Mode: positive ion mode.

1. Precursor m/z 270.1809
strong (>30%): 112.0759 [C6H10NO+] 114.0916 [C6H12NO+] 123.0918 [C7H11N2+] 243.1701 [C12H23N2O3+ (loss of HCN)]
medium (5-30%): 100.0761 [C5H10NO+] 156.1746 [C10H22N+] 158.1175 [C8H16NO2+] 244.1733
weak (<5%): 106.0654 [C7H8N+] 108.0685 113.0793 115.0949 124.0952 149.0709 156.1018 167.1230 186.2215
Identity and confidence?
Best ion formula, uncertain: C13H24N3O3+. Estimated probability 0.51. Observed at 0.5 min.

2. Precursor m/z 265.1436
strong (>30%): 103.0757 [C5H11O2+]
medium (5-30%): 95.0164 104.0790 123.0919 147.1015 [C7H15O3+] 149.0709 167.0815
weak (<5%): 83.0861 [C6H11+] 100.0762 109.0318 114.0914 147.0470 193.0971 215.1179 233.1281
Identity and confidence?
Best ion formula, uncertain: C15H21O4+. This scan alone may not settle the call. Estimated probability 0.90. Observed at 2.3 min.

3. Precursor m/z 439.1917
strong (>30%): 231.0851 293.1370 [C14H22NaO5+]
medium (5-30%): 114.0917 158.1198 193.0974 232.0889 294.1403
weak (<5%): 194.1038 214.0609 231.0645
What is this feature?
Best ion formula, uncertain: C20H32NaO9+. Another ion of the same compound would help confirm this. Estimated probability 0.76. Observed at 0.9 min.

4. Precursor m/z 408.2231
strong (>30%): 113.0599 [C6H9O2+]
medium (5-30%): 111.0443 [C6H7O2+] 114.0632 155.0701 173.0808 175.0970 [C8H15O4+] 217.1069 [C10H17O5+] 261.1330 [C12H21O6+]
weak (<5%): 89.0601 103.0757 129.0547 156.0733 218.1105 329.1591
Identity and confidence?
C18H34NO9+; most likely C18H30O9 as [M+NH4]+. No structure assigned. Estimated probability 0.82. Observed at 3.8 min.

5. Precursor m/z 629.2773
strong (>30%): 629.2776 [C28H46NaO14+ (precursor)]
medium (5-30%): 89.0602 [C4H9O2+] 103.0769 [C5H11O2+] 114.0916 149.0710 155.0702 158.1175 173.0808 217.1069
weak (<5%): 83.0505 [C5H7O+] 87.0454 [C4H7O2+] 111.0457 [C6H7O2+] 123.0807 [C8H11O+] 123.0932 133.0859 [C6H13O3+] 147.0490 147.1037 [C7H15O3+] 171.0860 193.1003 197.0960 219.0763 285.0142
Best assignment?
C28H46NaO14+; most likely C28H46O14 as [M+Na]+. No structure assigned. Another ion of the same compound would help confirm this. Estimated probability 0.89. Observed at 5.3 min.

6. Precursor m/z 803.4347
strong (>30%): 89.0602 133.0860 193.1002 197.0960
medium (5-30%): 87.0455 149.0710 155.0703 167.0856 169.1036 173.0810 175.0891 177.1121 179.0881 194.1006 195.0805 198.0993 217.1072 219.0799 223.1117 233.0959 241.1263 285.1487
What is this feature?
By mass alone: 89.0602 C4H9O2+, 87.0455 C4H7O2+. Possible markers: 89.0602 (polyethylene glycol unit). No formula scored well. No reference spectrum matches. Observed at 5.2 min.

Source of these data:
Organism: Homo sapiens
MS platform: Q Exactive
Preparation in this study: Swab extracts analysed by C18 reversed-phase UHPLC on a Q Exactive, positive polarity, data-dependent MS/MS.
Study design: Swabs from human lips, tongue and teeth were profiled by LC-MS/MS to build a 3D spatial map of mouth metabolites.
Material: mouth swab
Method: C18 RP-UHPLC, Q Exactive, positive mode
Dataset: 3DMouth - A spatial analysis of the human mouth metabolites
Accession: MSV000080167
